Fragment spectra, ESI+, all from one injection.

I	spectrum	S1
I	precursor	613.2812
107.0835: 26
119.0876: 26
120.0800: 39
126.0199: 132
129.1058: 26
159.1171: 26
161.1347: 24
185.1326: 47 [C14H17+]
185.1658: 21
197.1330: 29
199.1495: 45 [C12H23S+]
208.0629: 75 [C7H14NO4S+]
209.1298: 65 [C8H21N2O2S+]
211.1443: 27
213.1619: 57 [C16H21+]
223.1469: 29
227.1431: 100 [C16H19O+]
227.1780: 41 [C17H23+]
241.1566: 24
241.1975: 32
319.2408: 90
320.2472: 32
337.2515: 410
338.2537: 116
352.1565: 29
360.1648: 25
368.1884: 23
462.2657: 1000
463.2685: 306
464.2667: 74 [C22H42NO7S+]
468.2410: 61
480.2756: 127 [C22H42NO10+]
481.2782: 44
498.2878: 75 [C23H48NO6S2+]
499.2921: 23
516.2975: 30
ID: Tentatively 3-Sulfocholyltaurine, CC(CCC(=O)NCCS(=O)(=O)O)C1CCC2C3C(O)CC4CC(OS(=O)(=O)O)CCC4(C)C3CC(O)C12C or a related isomer (C26H45NO10S2, [M+NH4]+). Retention 2.2 min.
Ranked candidates for C26H45NO10S2 [M+NH4]+: 3-Sulfocholyltaurine, CC(CCC(=O)NCCS(=O)(=O)O)C1CCC2C3C(O)CC4CC(OS(=O)(=O)O)CCC4(C)C3CC(O)C12C, p=28%; CC(CCC(=O)NCCS(=O)(=O)O)C1CCC2C3C(OS(=O)(=O)O)CC4CC(O)CCC4(C)C3CC(O)C12C, p=14%; CC(CCC(=O)NCCS(=O)(=O)O)C1CCC2C3C(O)CC4CC(O)CCC4(C)C3CC(OS(=O)(=O)O)C12C (in silico), p=3%; something else, p=55%

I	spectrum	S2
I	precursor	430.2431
84.0800: 73 [C5H10N+ tetrahydropyridinium (piperidine type)]
86.0961: 52 [C5H12N+]
95.0860: 56 [C7H11+]
99.0434: 162 [C5H7O2+]
101.0696: 50
102.0905: 92 [C5H12NO+]
105.0706: 77
107.0500: 50
109.1009: 49 [C8H13+]
110.0715: 99
115.0380: 259 [C5H7O3+ (piece *C(=O)CCC(=O)OC)]
116.0699: 67 [C5H10NO2+]
120.0803: 185 [C8H10N+]
123.0452: 50
123.1164: 187 [C9H15+]
128.1089: 47
130.0894: 69
131.0840: 83 [C10H11+]
132.1016: 50 [C6H14NO2+]
141.1059: 47
145.0656: 52
157.1324: 70
159.0645: 351 [C7H11O4+ (piece *CCOC(=O)CCC(=O)OC)]
165.0912: 45 [C10H13O2+]
167.0916: 45 [C6H15O5+]
170.1193: 46
180.1011: 116 [C10H14NO2+]
182.1268: 45
185.1242: 53
188.0726: 53
197.1636: 45
201.1251: 79
216.1229: 1000 [C10H18NO4+]
217.1265: 82
227.1306: 62
244.1600: 47
ID: Likely COC(=O)CCC(=O)OCCN1C(C)(C)CC(OC(=O)CCC(=O)OC)CC1(C)C (C21H35NO8, [M+H]+). This scan alone may not settle the call. Retention 2.1 min.
Ranked candidates for C21H35NO8 [M+H]+: COC(=O)CCC(=O)OCCN1C(C)(C)CC(OC(=O)CCC(=O)OC)CC1(C)C, p=72%; something else, p=28%

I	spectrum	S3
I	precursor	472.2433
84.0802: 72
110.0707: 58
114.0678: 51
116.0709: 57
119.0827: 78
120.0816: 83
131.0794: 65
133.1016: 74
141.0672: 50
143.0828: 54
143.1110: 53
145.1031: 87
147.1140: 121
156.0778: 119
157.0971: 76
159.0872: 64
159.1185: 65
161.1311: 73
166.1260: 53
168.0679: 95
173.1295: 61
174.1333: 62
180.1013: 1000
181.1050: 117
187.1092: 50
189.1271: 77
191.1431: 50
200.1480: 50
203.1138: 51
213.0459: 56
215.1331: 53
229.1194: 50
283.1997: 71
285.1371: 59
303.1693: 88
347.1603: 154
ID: Low-mass fragments fit 174.1333 C6H16N5O+, 161.1311 C12H17+, 116.0709 C5H10NO2+, 84.0802 C5H10N+. Retention 2.2 min.

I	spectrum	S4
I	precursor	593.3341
271.1440: 12
285.1595: 14
343.1660: 672
344.1734: 1000 [C22H22N3O+]
345.1776: 197
346.1795: 22
466.2322: 13
467.2396: 10
468.2494: 137
469.2553: 114 [C28H37O6+]
470.2630: 81 [C26H36N3O5+]
471.2668: 15
591.3163: 23
593.3337: 219 [C33H45N4O6+ precursor]
ID: Ion C33H45N4O6+, likely [M+H]+ of C33H44N4O6; structure open. Class: Tetrapyrroles and derivatives. Retention 2.2 min.
Ranked candidates for C33H44N4O6 [M+H]+: CCC1=C(C)C(=O)NC1CC1=NC(=Cc2[nH]c(CC3NC(=O)C(CC)C3C)c(C)c2CCC(=O)O)C(CCC(=O)O)=C1C (in silico), p=12%; CCC=C(C)C(Cc1[nH]c(C=C2N=C(CC3NC(=O)C(C)=C3CC)C(C)=C2CCC(=O)O)c(CCC(=O)O)c1C)NC=O, p=4%; something else, p=84%

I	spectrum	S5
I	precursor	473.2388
84.0808: 200 [C5H10N+]
86.0947: 325
110.0702: 245 [C5H8N3+]
114.1029: 216 [C5H12N3+]
120.0803: 566 [C8H10N+]
129.1014: 428 [C6H13N2O+]
131.1264: 178
138.0911: 203 [C8H12NO+]
159.0935: 238
169.1326: 194 [C9H17N2O+]
185.1637: 281 [C10H21N2O+]
199.1808: 345 [C11H23N2O+]
200.1397: 339
201.1253: 396
203.1208: 209
213.1583: 189 [C11H21N2O2+]
215.1402: 325 [C13H17N3+•]
217.1375: 270
219.0648: 185
223.0797: 180
223.1533: 183
228.1351: 232
229.1189: 220 [C13H15N3O+•]
229.1487: 192
237.1364: 198 [C16H17N2+]
243.1278: 216 [C6H19N4O6+]
255.1004: 820 [C16H15O3+]
263.1378: 194 [C14H19N2O3+]
269.1884: 180 [C19H25O+]
290.1368: 178 [C16H20NO4+]
297.1132: 795 [C21H15NO+•]
298.1169: 194
315.1215: 421 [C18H19O5+]
414.1927: 209
456.2123: 203 [C24H30N3O6+]
473.2399: 1000 [C24H33N4O6+ precursor]
ID: Ion formula probably C24H33N4O6+. This spectrum alone may not be enough to confirm it. Retention 2.1 min.
Ranked candidates for C24H32N4O6 [M+H]+: CC(C)C(NC(=O)C1CCCN1C(=O)C(Cc1ccccc1)NC(=O)C1CCC(=O)N1)C(=O)O (in silico), p=12%; something else, p=88%

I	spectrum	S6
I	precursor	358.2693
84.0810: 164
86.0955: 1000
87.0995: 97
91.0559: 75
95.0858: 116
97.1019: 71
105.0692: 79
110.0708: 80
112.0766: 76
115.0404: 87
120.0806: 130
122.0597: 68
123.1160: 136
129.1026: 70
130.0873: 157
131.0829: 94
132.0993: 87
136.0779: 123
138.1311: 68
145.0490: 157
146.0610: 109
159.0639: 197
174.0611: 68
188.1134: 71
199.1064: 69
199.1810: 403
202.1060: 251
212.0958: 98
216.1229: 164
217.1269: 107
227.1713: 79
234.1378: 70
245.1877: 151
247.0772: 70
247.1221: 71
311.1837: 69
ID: Low-mass fragments fit 129.1026 C6H13N2O+, 123.1160 C9H15+, 120.0806 C8H10N+, 105.0692 C8H9+, 95.0858 C7H11+, 86.0955 C5H12N+, 84.0810 C5H10N+. Retention 2.1 min.

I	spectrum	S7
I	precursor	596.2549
105.0688: 30
107.0835: 51
120.0815: 34
126.0215: 236 [C2H8NO3S+]
145.0986: 34
147.1157: 82 [C11H15+]
159.1158: 84 [C12H15+]
161.1299: 38
183.1184: 34
185.1316: 48 [C14H17+]
199.1475: 86 [C15H19+]
208.0624: 205 [C7H14NO4S+]
209.0658: 40
209.1324: 143 [C16H17+]
210.1358: 32
211.1464: 61 [C16H19+]
213.1619: 106 [C16H21+]
225.1639: 37
227.1425: 234 [C16H19O+]
227.1802: 89
229.1570: 49 [C16H21O+]
241.1575: 34
241.1936: 65 [C18H25+]
243.1726: 38
262.1083: 30
274.1068: 37
295.2424: 35
319.2407: 220 [C24H31+]
320.2440: 75
337.2529: 566
338.2555: 113
352.1544: 29
462.2664: 1000
463.2704: 251
464.2654: 68 [C22H42NO7S+]
480.2730: 60
ID: Tentatively 3-Sulfocholyltaurine, CC(CCC(=O)NCCS(=O)(=O)O)C1CCC2C3C(O)CC4CC(OS(=O)(=O)O)CCC4(C)C3CC(O)C12C or a related isomer (C26H45NO10S2, [M+H]+). Class: Steroids and steroid derivatives. Retention 2.2 min.
Ranked candidates for C26H45NO10S2 [M+H]+: 3-Sulfocholyltaurine, CC(CCC(=O)NCCS(=O)(=O)O)C1CCC2C3C(O)CC4CC(OS(=O)(=O)O)CCC4(C)C3CC(O)C12C, p=40%; CC(CCC(=O)NCCS(=O)(=O)O)C1CCC2C3C(OS(=O)(=O)O)CC4CC(O)CCC4(C)C3CC(O)C12C, p=13%; CC(CCC(=O)NCCS(=O)(=O)O)C1CCC2C3C(OS(=O)(=O)O)C(O)C4CC(O)CCC4(C)C3CCC12C, p=6%; something else, p=41%

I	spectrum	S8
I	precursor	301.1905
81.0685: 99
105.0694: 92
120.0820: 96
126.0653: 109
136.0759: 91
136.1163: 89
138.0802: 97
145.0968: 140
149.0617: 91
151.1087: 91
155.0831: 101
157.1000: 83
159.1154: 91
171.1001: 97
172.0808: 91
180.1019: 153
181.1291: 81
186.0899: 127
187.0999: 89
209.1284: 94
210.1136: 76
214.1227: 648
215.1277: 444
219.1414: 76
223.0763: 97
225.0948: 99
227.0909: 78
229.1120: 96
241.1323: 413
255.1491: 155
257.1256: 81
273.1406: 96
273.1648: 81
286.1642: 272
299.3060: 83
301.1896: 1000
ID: Ion formula probably C18H25N2O2+. Retention 2.3 min.

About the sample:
Sample origin: Mus musculus
MS platform: impact
Material: feces
Genotype: ApoE knockout
Title: ApoE-Knockout Mice Hypoxia Antibiotics
